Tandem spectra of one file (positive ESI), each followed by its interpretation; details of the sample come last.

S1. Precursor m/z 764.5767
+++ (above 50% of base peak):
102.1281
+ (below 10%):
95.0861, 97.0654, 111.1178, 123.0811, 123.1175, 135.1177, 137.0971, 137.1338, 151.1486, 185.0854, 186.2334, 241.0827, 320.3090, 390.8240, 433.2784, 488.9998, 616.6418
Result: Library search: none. No confident formula. By mass alone: 123.1175 C9H15+, 123.0811 C8H11O+, 111.1178 C8H15+, 102.1281 C6H16N+. tR 28.5 min.

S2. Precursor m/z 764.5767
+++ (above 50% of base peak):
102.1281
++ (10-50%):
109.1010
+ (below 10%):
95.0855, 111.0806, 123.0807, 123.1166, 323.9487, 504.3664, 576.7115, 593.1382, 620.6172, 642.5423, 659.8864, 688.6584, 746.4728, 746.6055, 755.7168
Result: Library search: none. No confident formula. By mass alone: 123.0807 C8H11O+, 109.1010 C8H13+, 102.1281 C6H16N+, 95.0855 C7H11+. tR 28.4 min.

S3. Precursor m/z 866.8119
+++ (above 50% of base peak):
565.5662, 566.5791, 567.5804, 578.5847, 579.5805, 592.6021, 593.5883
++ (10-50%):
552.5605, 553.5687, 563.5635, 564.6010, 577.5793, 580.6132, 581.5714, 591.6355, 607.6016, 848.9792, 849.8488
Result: Ion formula probably C54H106NO6+. What was isolated is the M+2 isotope of that ion. tR 28.4 min.

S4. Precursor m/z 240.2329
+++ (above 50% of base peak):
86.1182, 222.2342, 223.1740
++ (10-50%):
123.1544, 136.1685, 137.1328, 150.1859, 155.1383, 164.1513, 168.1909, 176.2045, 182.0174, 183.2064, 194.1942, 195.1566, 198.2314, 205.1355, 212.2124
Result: Ion formula probably C15H30NO+. Some main peaks are unassigned, so the spectrum may be mixed. tR 28.5 min.

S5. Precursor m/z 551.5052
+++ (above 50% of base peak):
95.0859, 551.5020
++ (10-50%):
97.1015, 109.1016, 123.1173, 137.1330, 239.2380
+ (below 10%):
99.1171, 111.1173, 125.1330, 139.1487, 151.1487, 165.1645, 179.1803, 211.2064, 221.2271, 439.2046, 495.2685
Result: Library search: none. Candidate ion formulas, none certain: C35H67O4+, score 0.82. Under C35H67O4+: assigned ions: 239.2380 C16H31O+, 221.2271 C16H29+, 211.2064 C14H27O+, 165.1645 C12H21+, 151.1487 C11H19+, 137.1330 C10H17+, 125.1330 C9H17+, 123.1173 C9H15+, 111.1173 C8H15+, 109.1016 C8H13+, 97.1015 C7H13+, 95.0859 C7H11+. tR 28.2 min.

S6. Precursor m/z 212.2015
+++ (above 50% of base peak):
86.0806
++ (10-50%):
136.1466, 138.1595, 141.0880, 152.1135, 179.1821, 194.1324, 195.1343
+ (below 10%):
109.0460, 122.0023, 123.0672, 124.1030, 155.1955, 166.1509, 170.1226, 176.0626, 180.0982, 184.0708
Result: Ion formula probably C13H26NO+. Some main peaks are unassigned, so the spectrum may be mixed. tR 28.5 min.

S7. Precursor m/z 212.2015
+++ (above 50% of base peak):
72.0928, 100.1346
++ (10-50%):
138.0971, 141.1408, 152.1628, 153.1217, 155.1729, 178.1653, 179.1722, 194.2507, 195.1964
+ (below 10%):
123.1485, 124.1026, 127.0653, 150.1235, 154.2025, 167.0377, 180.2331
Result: Ion formula probably C13H26NO+. Some main peaks are unassigned, so the spectrum may be mixed. tR 28.2 min.

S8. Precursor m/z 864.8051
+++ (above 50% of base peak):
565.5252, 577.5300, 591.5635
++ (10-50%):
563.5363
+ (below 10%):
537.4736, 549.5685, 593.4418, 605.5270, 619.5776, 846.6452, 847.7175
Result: Composition C54H106NO6+; not identified further. This scan alone may not settle the call. tR 28.3 min.

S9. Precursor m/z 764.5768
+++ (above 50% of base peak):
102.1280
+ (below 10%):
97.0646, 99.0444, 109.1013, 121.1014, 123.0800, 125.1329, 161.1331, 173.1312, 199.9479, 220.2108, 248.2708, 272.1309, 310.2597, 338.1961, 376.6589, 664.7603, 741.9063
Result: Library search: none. No confident formula. By mass alone: 102.1280 C6H16N+, 99.0444 C5H7O2+. tR 28.2 min.

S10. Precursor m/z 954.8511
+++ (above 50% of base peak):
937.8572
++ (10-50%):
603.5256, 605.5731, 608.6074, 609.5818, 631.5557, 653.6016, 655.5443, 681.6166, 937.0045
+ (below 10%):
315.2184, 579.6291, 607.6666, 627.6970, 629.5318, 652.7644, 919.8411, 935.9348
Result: Ion formula probably C61H112NO6+. Some main peaks are unassigned, so the spectrum may be mixed. tR 28.4 min.

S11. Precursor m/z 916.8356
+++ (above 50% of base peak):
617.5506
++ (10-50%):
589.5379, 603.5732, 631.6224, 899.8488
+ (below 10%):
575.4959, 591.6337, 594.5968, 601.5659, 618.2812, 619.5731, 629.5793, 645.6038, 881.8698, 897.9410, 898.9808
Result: Likely formula C58H106O6 ([M+NH4]+, ion C58H110NO6+). Class: Glycerolipids. This scan alone may not settle the call. tR 28.4 min.
Fragment ions: 617.5506 C40H73O4+ | 603.5732 C40H75O3+

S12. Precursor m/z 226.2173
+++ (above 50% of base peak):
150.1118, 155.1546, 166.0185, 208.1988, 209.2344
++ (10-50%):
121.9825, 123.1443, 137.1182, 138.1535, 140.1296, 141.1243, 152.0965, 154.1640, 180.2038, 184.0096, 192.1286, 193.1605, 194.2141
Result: Ion formula probably C14H28NO+. This scan alone may not settle the call. Some main peaks are unassigned, so the spectrum may be mixed. tR 28.4 min.

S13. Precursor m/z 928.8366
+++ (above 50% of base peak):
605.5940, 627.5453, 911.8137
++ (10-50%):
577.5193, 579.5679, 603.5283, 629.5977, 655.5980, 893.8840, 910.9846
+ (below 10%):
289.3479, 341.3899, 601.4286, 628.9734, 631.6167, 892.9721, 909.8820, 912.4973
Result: Composition C59H110NO6+; not identified further. tR 28.4 min.

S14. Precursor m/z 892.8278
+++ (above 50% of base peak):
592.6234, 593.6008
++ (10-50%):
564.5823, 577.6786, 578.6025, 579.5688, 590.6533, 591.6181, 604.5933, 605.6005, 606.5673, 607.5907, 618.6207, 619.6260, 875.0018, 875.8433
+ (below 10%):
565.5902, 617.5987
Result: Ion formula probably C56H108NO6+. What was isolated is the M+2 isotope of that ion. tR 28.4 min.

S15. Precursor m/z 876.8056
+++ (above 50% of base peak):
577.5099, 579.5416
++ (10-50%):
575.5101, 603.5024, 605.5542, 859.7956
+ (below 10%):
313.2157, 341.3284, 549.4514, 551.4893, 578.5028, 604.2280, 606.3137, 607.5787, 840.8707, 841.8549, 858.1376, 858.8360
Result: Composition C55H106NO6+; not identified further. tR 28.5 min.

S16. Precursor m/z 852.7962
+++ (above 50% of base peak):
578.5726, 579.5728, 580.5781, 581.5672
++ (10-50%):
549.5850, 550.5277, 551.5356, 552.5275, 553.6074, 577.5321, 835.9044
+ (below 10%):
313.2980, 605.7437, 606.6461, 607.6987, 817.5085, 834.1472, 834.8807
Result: Ion formula probably C53H104NO6+. What was isolated is the M+2 isotope of that ion. tR 28.3 min.

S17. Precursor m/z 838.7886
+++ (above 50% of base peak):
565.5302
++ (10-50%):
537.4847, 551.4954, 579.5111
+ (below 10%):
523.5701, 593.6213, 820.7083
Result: Ion formula probably C52H104NO6+. This scan alone may not settle the call. tR 28.4 min.

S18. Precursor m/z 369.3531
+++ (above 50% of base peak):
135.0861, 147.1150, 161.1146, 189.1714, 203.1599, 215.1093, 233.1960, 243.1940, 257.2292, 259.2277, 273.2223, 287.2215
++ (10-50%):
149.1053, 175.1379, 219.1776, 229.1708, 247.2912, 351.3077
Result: Composition C27H45+; not identified further. This scan alone may not settle the call. Some main peaks are unassigned, so the spectrum may be mixed. tR 28.5 min.

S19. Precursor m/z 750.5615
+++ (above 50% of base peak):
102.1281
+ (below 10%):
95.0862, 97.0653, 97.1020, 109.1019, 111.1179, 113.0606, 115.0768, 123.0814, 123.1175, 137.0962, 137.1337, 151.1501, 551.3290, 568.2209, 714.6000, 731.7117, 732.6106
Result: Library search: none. No confident formula. By mass alone: 123.1175 C9H15+, 123.0814 C8H11O+, 113.0606 C6H9O2+, 111.1179 C8H15+, 109.1019 C8H13+, 102.1281 C6H16N+, 97.1020 C7H13+, 97.0653 C6H9O+, 95.0862 C7H11+. tR 28.3 min.

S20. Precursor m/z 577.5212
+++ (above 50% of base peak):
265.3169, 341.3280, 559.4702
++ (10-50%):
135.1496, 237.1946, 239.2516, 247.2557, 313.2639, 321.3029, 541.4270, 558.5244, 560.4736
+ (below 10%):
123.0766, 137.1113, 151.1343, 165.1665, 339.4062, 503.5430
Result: Composition C37H69O4+; not identified further. This scan alone may not settle the call. Some main peaks are unassigned, so the spectrum may be mixed. tR 28.3 min.

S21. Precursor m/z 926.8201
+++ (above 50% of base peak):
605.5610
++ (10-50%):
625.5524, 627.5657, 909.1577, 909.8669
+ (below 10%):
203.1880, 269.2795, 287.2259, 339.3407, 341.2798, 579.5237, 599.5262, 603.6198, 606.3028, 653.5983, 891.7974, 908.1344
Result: Ion formula probably C59H108NO6+. tR 28.2 min.

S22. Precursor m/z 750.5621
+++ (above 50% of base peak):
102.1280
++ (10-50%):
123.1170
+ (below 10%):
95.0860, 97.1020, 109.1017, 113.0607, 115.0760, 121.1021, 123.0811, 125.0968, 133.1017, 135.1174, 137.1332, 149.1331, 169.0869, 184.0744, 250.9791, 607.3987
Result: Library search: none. No confident formula. By mass alone: 149.1331 C11H17+, 123.1170 C9H15+, 123.0811 C8H11O+, 121.1021 C9H13+, 115.0760 C6H11O2+, 113.0607 C6H9O2+, 109.1017 C8H13+, 102.1280 C6H16N+, 95.0860 C7H11+. tR 28.5 min.

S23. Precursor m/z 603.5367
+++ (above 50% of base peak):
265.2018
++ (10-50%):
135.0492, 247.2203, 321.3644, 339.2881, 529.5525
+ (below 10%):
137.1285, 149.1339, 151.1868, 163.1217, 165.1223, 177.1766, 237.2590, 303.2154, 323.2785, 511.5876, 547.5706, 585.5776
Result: Ion formula probably C39H71O4+. Some main peaks are unassigned, so the spectrum may be mixed. tR 28.2 min.

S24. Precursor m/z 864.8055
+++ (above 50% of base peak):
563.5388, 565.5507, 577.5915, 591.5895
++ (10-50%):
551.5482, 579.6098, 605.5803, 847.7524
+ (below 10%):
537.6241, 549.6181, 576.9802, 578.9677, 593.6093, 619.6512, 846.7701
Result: Composition C54H106NO6+; not identified further. This scan alone may not settle the call. tR 28.5 min.

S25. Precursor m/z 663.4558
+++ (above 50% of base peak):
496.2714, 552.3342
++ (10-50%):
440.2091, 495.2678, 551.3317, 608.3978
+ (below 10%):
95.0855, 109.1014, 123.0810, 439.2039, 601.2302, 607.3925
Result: [M+H]+ of C42H63O4P, probably Tris(2,4-di-tert-butylphenyl)phosphate, CC(C)(C)c1ccc(OP(=O)(Oc2ccc(C(C)(C)C)cc2C(C)(C)C)Oc2ccc(C(C)(C)C)cc2C(C)(C)C)c(C(C)(C)C)c1. tR 28.5 min.

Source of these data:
Organism or sample type: Homo sapiens
MS platform: LTQ Orbitrap Velos
Preparation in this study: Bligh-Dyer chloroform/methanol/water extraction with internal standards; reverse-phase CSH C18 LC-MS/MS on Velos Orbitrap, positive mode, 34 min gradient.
Time: 24 h
Strain: HEK293T-ACE2
Material: cells
Treatment: SARS-CoV-2 infection (USA-WA1/2020)
Dataset: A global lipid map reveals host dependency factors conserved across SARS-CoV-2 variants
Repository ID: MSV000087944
